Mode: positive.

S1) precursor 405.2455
125.0951 | 999 C8H13O+
245.1358 | 657 C12H21O5+ (C8H16O3 lost)
189.1103 | 616 C9H17O4+
97.1004 | 545 C7H13+
227.1270 | 493 C12H19O4+ (C8H18O4 lost)
217.1415 | 456 C11H21O4+ (C9H16O4 lost)
171.1003 | 395 C9H15O3+
387.2330 | 371 C20H35O7+ (H2O lost)
107.0846 | 301 C8H11+
369.2231 | 179 C20H33O6+ (2 H2O lost)
83.0853 | 161 C6H11+
153.0910 | 148 C9H13O2+
126.0982 | 127
135.0784 | 118 C9H11O+
-> Ion formula probably C20H37O8+. Retention time: 282 s.

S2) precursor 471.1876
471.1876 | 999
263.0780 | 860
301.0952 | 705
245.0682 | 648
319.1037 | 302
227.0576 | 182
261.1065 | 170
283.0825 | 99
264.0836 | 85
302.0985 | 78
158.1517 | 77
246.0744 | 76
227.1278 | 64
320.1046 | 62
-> Candidate ion formulas, none certain: C21H32N2O8P+, score 0.16. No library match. Retention time: 293 s.

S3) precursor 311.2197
149.0585 | 999 C9H9O2+ (C9H22O2 lost)
105.0334 | 375 C7H5O+
125.0942 | 107 C8H13O+ (C10H18O3 lost)
95.0845 | 98 C7H11+
139.1103 | 93 C9H15O+ (C9H16O3 lost)
149.0958 | 84 C10H13O+ (C8H18O3 lost)
119.0847 | 76 C9H11+ (C9H20O4 lost)
293.2109 | 72 C18H29O3+ (H2O lost)
163.1105 | 72 C11H15O+ (C7H16O3 lost)
165.0903 | 71 C10H13O2+ (C8H18O2 lost)
107.0843 | 67 C8H11+
151.1084 | 65
275.1953 | 64
95.0470 | 55 C6H7O+
-> C18H31O4+; most likely C18H30O4 as [M+H]+. No structure assigned. Retention time: 297 s.

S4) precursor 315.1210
149.0585 | 999 C9H9O2+ (C9H10O3 lost)
105.0328 | 353 C7H5O+
150.0619 | 102
106.0377 | 22
-> Tentatively Diethylene glycol dibenzoate, O=C(OCCOCCOC(=O)c1ccccc1)c1ccccc1 (C18H18O5, [M+H]+). Retention time: 317 s.
Ranked candidates for C18H18O5 [M+H]+: 0.56 Diethylene glycol dibenzoate, O=C(OCCOCCOC(=O)c1ccccc1)c1ccccc1; 0.44 other

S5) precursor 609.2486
609.2499 | 999 precursor
549.2283 | 692 C26H38NaO11+ (C2H4O2 lost)
227.1392 | 289 C14H20NaO+
489.2066 | 278
550.2333 | 242
429.1877 | 227 C22H30NaO7+ (C6H12O6 lost)
337.1009 | 165
369.1677 | 149 C20H26NaO5+
387.1657 | 108 C18H27O9+
365.1334 | 107
607.3669 | 90
490.2156 | 79
143.0834 | 74
287.1651 | 64 C18H23O3+
-> C28H42NaO13+; most likely C28H42O13 as [M+Na]+. No structure assigned. This scan alone may not settle the call. Retention time: 317 s.

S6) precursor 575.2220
337.1028 | 999
261.1077 | 496 C13H18NaO4+
338.1060 | 195
262.1115 | 79
339.1095 | 30
-> Ion formula probably C31H36NaO9+. Retention time: 276 s.

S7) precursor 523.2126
523.2143 | 999 precursor
463.1931 | 779
521.3403 | 419
403.1704 | 389
521.3042 | 335
464.1955 | 312
201.1248 | 195
343.1482 | 186 C18H24NaO5+ (C6H12O6 lost)
143.0850 | 173 C11H11+
247.0857 | 169
283.1281 | 159 C16H20NaO3+
117.0692 | 135 C9H9+
520.2875 | 130
520.3238 | 121
-> C24H36NaO11+; most likely C24H36O11 as [M+Na]+. No structure assigned. Retention time: 302 s.

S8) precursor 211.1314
105.0331 | 999 C7H5O+ (C5H14O2 lost)
149.0588 | 692 C9H9O2+ (C3H10O lost)
106.0365 | 100
150.0608 | 77
95.0485 | 69 C6H7O+ (C6H12O2 lost)
83.0473 | 49 C5H7O+ (C7H12O2 lost)
211.1336 | 46 precursor
91.0521 | 45 C7H7+ (C5H12O3 lost)
119.0855 | 44 C9H11+ (C3H8O3 lost)
197.0121 | 42
-> C12H19O3+; most likely C12H18O3 as [M+H]+. No structure assigned. Retention time: 301 s.

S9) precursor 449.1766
133.0634 | 999
449.1761 | 905 precursor
229.0672 | 216
447.2419 | 175
271.2062 | 115
149.0557 | 97 C7H10NaO2+
134.0678 | 91
163.0737 | 91
145.0978 | 80
111.0782 | 76
125.0944 | 75
233.0748 | 73 C11H14NaO4+
276.1923 | 72
133.1000 | 63 C10H13+
-> Ion formula probably C21H30NaO9+. This scan alone may not settle the call. Retention time: 306 s.

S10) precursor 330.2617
149.0585 | 999 C9H9O2+ (C9H27NO2 lost)
105.0324 | 236 C7H5O+
170.1164 | 185 C9H16NO2+ (C9H20O2 lost)
109.1003 | 120 C8H13+
152.1064 | 77 C9H14NO+ (C9H22O3 lost)
188.1268 | 76 C9H18NO3+ (C9H18O lost)
150.0614 | 74
153.0910 | 60 C9H13O2+ (C9H23NO2 lost)
158.1531 | 47 C9H20NO+ (C9H16O3 lost)
125.0961 | 36
209.0576 | 31
124.1130 | 27
168.1384 | 26
312.2500 | 26
-> C18H36NO4+; most likely C18H35NO4 as [M+H]+. No structure assigned. Retention time: 274 s.

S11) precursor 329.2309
149.0585 | 999 C9H9O2+ (C9H24O3 lost)
105.0328 | 302 C7H5O+
139.1115 | 115 C9H15O+ (C9H18O4 lost)
293.2101 | 96 C18H29O3+ (2 H2O lost)
109.0986 | 88
157.1216 | 79 C9H17O2+ (C9H16O3 lost)
133.0995 | 46 C10H13+ (C8H20O5 lost)
93.0693 | 45 C7H9+
275.2007 | 44 C18H27O2+ (3 H2O lost)
151.1113 | 44 C10H15O+ (C8H18O4 lost)
81.0694 | 43 C6H9+
107.0846 | 39
137.0950 | 38
95.0856 | 38
-> Tentatively the lipid FA 18:2;O3 (C18H32O5, [M+H]+). Retention time: 301 s.

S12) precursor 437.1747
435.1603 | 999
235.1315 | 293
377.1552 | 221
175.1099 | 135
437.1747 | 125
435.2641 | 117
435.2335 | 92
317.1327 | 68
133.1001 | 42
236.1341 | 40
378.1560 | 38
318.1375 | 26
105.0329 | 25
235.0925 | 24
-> C20H30NaO9+; most likely C20H30O9 as [M+Na]+. No structure assigned. Retention time: 288 s.

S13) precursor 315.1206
149.0584 | 999 C9H9O2+ (C9H10O3 lost)
105.0325 | 322 C7H5O+
85.0277 | 303 C4H5O2+
150.0614 | 78
144.1011 | 49
255.1574 | 39
106.0363 | 34
135.1155 | 27
-> Tentatively Diethylene glycol dibenzoate, O=C(OCCOCCOC(=O)c1ccccc1)c1ccccc1 (C18H18O5, [M+H]+). Retention time: 280 s.
Ranked candidates for C18H18O5 [M+H]+: 0.55 Diethylene glycol dibenzoate, O=C(OCCOCCOC(=O)c1ccccc1)c1ccccc1; 0.45 other

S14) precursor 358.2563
358.2562 | 999 precursor
95.0846 | 890 C7H11+
163.0744 | 800 C10H11O2+ (C9H25NO3 lost)
137.1314 | 784 C10H17+
105.0324 | 712 C7H5O+
155.1411 | 561 C10H19O+
81.0695 | 335 C6H9+
144.1004 | 192 C7H14NO2+
85.0268 | 119 C4H5O2+
164.0772 | 89
215.0211 | 87
138.1371 | 73
247.0844 | 70
299.1828 | 67 C16H27O5+ (C3H9N lost)
-> C19H36NO5+; most likely C19H35NO5 as [M+H]+. No structure assigned. Retention time: 284 s.

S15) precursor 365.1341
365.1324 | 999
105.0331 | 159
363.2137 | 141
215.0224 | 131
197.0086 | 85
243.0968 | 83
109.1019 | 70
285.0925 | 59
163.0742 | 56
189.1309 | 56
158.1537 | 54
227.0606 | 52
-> C20H22NaO5+; most likely C20H22O5 as [M+Na]+. No structure assigned. Retention time: 295 s.

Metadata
Sample origin: Homo sapiens
Mass spectrometer: maXis
Preparation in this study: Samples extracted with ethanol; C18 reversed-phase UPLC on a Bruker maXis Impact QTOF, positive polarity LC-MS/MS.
Material: feces
Clinical group: healthy late preterm infant
Method: C18 RP-UPLC maXis Impact positive mode
